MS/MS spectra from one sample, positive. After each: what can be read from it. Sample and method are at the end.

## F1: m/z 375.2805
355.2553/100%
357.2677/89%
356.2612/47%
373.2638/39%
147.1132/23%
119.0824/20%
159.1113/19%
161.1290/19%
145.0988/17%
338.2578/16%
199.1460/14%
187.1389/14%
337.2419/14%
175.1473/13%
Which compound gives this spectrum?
Losses from the precursor: H2O to 357.2677. No formula scored well. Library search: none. tR 4.4 min.

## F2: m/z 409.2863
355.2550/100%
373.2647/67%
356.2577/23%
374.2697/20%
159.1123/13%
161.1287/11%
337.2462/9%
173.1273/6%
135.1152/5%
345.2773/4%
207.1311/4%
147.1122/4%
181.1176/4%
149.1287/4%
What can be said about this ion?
Losses from the precursor: 2 H2O to 373.2647, 3 H2O to 355.2550. No formula scored well. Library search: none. tR 4.4 min.

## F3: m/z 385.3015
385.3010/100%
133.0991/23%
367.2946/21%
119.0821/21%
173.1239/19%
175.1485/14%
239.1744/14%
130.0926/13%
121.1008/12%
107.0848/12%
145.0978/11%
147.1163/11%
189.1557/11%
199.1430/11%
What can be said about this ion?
By mass alone: 147.1163 C11H15+, 121.1008 C9H13+, 107.0848 C8H11+. No formula scored well. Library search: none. tR 4.4 min.

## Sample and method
Organism or sample type: Homo sapiens
MS platform: impact
Preparation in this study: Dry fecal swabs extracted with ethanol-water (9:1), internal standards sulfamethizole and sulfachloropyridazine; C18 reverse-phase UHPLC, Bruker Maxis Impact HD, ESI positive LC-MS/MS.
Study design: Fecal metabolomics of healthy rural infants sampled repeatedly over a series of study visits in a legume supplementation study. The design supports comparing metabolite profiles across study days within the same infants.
Clinical group: healthy
Time: day 18
Material: feces
Method: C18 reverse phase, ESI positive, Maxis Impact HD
Extract: ethanol-water (9:1)
Project: Malawi Legume Study
Tags: Stool, metabolomics
